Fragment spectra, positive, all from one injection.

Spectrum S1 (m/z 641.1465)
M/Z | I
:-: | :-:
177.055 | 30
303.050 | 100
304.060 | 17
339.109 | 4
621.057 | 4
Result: Ion C31H29O15+, likely [M+H]+ of C31H28O15; structure open. A better scan would help confirm this. It comes off at 421 s.
Peaks:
m/z 339.109 C16H19O8+
m/z 303.050 C15H11O7+
m/z 177.055 C10H9O3+
Structure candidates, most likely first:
COc1ccc(C=CC(=O)OCC2OC(Oc3cc4oc(-c5ccc(O)c(O)c5)cc(=O)c4c(O)c3O)C(O)C(O)C2O)cc1O as [M+H]+ (in silico), p=0.10
Delphinidin 3-feruloylglucoside, COc1cc(C=CC(=O)OCC2OC(Oc3cc4c(O)cc(O)cc4[o+]c3-c3cc(O)c(O)c(O)c3)C(O)C(O)C2O)ccc1O as [M]+, p=0.04
something else, p=0.86

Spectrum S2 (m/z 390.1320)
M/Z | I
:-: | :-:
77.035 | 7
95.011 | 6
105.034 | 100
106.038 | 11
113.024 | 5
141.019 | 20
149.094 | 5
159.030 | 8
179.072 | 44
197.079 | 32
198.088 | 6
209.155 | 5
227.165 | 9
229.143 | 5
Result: Reads as metal adduct ion. It comes off at 276 s.

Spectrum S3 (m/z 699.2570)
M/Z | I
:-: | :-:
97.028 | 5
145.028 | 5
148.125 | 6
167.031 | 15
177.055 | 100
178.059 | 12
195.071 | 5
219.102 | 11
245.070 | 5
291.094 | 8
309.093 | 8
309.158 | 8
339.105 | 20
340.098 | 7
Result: [M+H]+ of C36H42O14; a weak lead is COc1cc(C=CC(=O)OCC2OC(Oc3ccc(CC4COC(c5ccc(O)c(OC)c5)C4CO)cc3OC)C(O)C(O)C2O)ccc1O or something close to it. Likely class: Lignan glycosides. It comes off at 491 s.
Peaks:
m/z 291.094 C8H19O11+
m/z 219.102 C13H15O3+
m/z 177.055 C10H9O3+
m/z 145.028 C9H5O2+
m/z 97.028 C5H5O2+
Structure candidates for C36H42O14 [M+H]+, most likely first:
COc1cc(C=CC(=O)OCC2OC(OCC3C(Cc4ccc(O)c(OC)c4)COC3c3ccc(O)c(OC)c3)C(O)C(O)C2O)ccc1O, p=0.10
COc1cc(C=CC(=O)OCC2OC(OCC3C(CO)Cc4cc(OC)c(O)cc4C3c3ccc(O)c(OC)c3)C(O)C(O)C2O)ccc1O (in silico), p=0.07
COc1cc(C=CC(=O)OCC2OC(Oc3ccc(CC4COC(c5ccc(O)c(OC)c5)C4CO)cc3OC)C(O)C(O)C2O)ccc1O, p=0.05
something else, p=0.78

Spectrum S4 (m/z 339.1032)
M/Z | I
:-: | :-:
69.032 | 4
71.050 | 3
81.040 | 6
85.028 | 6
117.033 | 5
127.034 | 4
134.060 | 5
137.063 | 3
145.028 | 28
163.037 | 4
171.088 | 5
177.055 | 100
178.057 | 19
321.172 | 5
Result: Tentative composition C16H19O8+. It comes off at 352 s.
Peaks:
m/z 177.055 C10H9O3+
m/z 145.028 C9H5O2+
m/z 117.033 C8H5O+
m/z 85.028 C4H5O2+

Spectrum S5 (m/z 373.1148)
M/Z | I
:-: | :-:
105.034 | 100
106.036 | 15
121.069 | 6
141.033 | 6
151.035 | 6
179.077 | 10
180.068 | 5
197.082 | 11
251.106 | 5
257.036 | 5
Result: Tentative composition C16H21O10+. It comes off at 273 s.
Peaks:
m/z 197.082 C10H13O4+
m/z 105.034 C7H5O+
Structure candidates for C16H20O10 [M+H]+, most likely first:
O=C(OCC(O)COC1OC(C(=O)O)C(O)C(O)C1O)c1ccccc1, p=0.17
something else, p=0.83

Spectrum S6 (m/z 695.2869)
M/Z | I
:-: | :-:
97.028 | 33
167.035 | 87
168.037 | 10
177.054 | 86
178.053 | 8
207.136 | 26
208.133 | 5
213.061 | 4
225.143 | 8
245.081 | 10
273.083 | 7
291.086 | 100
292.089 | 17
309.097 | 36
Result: Tentative composition C34H47O15+. A better scan would help confirm this. It comes off at 477 s.
Peaks:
m/z 309.097 C15H17O7+
m/z 291.086 C15H15O6+
m/z 273.083 C8H17O10+
m/z 245.081 C14H13O4+
m/z 213.061 C6H13O8+
m/z 207.136 C13H19O2+
m/z 177.054 C10H9O3+
m/z 167.035 C8H7O4+
m/z 97.028 C5H5O2+

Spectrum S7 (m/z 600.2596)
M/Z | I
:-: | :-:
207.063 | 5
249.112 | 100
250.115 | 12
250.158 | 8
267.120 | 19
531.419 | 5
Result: [M+NH4]+ of C28H38O13; a weak lead is Lyoniresinol 9'-glucoside, COc1cc(C2c3c(cc(OC)c(O)c3OC)CC(CO)C2COC2OC(CO)C(O)C(O)C2O)cc(OC)c1O or something close to it. A better scan would help confirm this. It comes off at 367 s.
Peaks:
m/z 267.120 C14H19O5+
m/z 250.158 C18H20N+
m/z 249.112 C14H17O4+
m/z 207.063 C11H11O4+
Structure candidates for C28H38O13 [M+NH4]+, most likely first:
Lyoniresinol 9'-glucoside, COc1cc(C2c3c(cc(OC)c(O)c3OC)CC(CO)C2COC2OC(CO)C(O)C(O)C2O)cc(OC)c1O, p=0.53
Lyoniresinol 9-glucoside, COc1cc(C2c3c(cc(OC)c(O)c3OC)CC(COC3OC(CO)C(O)C(O)C3O)C2CO)cc(OC)c1O, p=0.15
something else, p=0.32

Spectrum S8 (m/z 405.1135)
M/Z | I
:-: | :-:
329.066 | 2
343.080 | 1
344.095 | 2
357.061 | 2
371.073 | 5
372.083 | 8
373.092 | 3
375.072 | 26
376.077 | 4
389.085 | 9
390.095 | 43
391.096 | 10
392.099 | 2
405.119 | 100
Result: [M+H]+ of C20H20O9; a weak lead is 5,3'-Dihydroxy-3,6,7,4',5'-pentamethoxyflavone, COc1cc(-c2oc3cc(OC)c(OC)c(O)c3c(=O)c2OC)cc(O)c1OC or something close to it. Likely class: Flavonoids. It comes off at 531 s.
Peaks:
m/z 405.119 C20H21O9+ (precursor)
m/z 389.085 C19H17O9+
m/z 375.072 C18H15O9+
m/z 373.092 C19H17O8+
m/z 371.073 C19H15O8+
m/z 357.061 C18H13O8+
m/z 329.066 C17H13O7+

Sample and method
Organism: Eremophila obliquisepala
MS platform: micrOTOF-Q II
Study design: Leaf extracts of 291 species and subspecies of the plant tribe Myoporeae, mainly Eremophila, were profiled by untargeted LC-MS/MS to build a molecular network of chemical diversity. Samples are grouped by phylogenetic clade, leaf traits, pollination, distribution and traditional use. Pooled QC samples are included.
Material: leaf extract
Setting: eremean
Phylogenetic clade: h12
Project: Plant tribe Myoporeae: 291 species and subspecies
